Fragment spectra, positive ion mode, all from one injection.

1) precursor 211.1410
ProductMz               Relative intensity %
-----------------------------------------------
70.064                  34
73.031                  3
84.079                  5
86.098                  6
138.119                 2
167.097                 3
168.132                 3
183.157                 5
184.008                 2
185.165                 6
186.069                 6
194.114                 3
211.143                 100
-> Likely formula C11H18N2O2 ([M+H]+, ion C11H19N2O2+). Class: Carboxylic acids and derivatives. A better scan would help confirm this. Estimated probability 0.85. It comes off at 1.3 min.
Fragment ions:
70.064: C4H8N+ (loss of C7H11NO2)
84.079: C5H10N+ (loss of C6H9NO2)
211.143: C11H19N2O2+ precursor
Possible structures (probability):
43% Cyclo(proline-leucine), CC(C)CC1NC(=O)C2CCCN2C1=O as [M+H]+
11% Pro-ile, CCC(C)C(NC(=O)C1CCCN1)C(=O)O as [M+H-H2O]+
46% something else

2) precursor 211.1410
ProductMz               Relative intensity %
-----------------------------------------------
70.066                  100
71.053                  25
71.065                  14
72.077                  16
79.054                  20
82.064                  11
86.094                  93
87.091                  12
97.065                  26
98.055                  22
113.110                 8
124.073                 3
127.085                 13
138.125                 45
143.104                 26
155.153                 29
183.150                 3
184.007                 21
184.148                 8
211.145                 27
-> Composition C11H19N2O2+; not identified further. A better scan would help confirm this. Much of the strong signal is not assigned to this ion. It comes off at 1.3 min.

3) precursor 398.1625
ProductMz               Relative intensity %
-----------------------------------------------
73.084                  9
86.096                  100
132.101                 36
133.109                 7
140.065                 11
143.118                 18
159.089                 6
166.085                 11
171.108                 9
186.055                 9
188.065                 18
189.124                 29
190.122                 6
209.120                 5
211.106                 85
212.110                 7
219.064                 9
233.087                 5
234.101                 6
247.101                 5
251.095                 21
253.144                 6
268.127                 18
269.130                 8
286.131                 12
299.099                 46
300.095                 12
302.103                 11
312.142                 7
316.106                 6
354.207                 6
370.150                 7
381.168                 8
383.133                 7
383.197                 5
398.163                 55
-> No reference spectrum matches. No confident formula. Low-mass fragments fit 86.096 C5H12N+. It comes off at 1.3 min.

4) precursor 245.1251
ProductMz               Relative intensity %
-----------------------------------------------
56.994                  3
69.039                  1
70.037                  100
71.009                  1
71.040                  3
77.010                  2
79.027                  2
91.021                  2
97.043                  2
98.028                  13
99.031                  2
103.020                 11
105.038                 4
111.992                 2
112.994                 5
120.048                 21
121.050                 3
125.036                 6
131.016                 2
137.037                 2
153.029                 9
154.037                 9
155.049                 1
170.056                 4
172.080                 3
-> Ion formula probably C14H17N2O2+. A better scan would help confirm this. Much of the strong signal is not assigned to this ion. It comes off at 1.3 min.

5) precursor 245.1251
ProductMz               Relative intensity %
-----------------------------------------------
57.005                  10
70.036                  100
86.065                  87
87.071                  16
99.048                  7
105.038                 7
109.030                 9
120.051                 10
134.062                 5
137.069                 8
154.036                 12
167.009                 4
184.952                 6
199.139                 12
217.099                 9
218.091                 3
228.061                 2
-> Composition C14H17N2O2+; not identified further. A better scan would help confirm this. Much of the strong signal is not assigned to this ion. It comes off at 1.3 min.

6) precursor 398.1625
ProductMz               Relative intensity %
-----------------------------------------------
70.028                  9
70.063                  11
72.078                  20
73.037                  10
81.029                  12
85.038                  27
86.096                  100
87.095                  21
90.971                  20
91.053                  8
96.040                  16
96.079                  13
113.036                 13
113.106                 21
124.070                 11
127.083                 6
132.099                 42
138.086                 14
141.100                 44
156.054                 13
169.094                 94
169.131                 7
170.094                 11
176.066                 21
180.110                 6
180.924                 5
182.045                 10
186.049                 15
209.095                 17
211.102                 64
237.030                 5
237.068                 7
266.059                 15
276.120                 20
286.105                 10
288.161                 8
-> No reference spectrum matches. No confident formula. Low-mass fragments fit 113.106 C6H13N2+, 86.096 C5H12N+, 85.038 C3H5N2O+, 70.028 C3H4NO+. It comes off at 1.3 min.

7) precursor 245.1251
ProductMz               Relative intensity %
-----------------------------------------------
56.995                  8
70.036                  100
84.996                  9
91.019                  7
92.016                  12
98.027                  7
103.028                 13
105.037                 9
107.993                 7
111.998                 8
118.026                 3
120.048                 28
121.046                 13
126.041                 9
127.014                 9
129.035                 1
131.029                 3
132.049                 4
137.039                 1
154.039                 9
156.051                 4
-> Ion formula probably C14H17N2O2+. A better scan would help confirm this. Much of the strong signal is not assigned to this ion. It comes off at 1.3 min.

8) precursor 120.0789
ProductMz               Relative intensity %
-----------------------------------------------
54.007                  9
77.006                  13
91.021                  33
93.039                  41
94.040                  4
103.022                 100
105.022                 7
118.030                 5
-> Ion formula probably C8H10N+. It comes off at 1.3 min.

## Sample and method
Organism or sample type: Antarctic bacteria
Acquired on: Agilent QTOF
Preparation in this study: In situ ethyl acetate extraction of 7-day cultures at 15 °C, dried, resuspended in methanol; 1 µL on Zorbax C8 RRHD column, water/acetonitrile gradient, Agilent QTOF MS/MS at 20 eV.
Treatment: sodium nitroprusside (SNP)
Medium: CGA
Study: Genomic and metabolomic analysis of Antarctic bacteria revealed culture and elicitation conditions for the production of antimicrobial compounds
Keywords: Metabolome, Antarctic, Bacteria
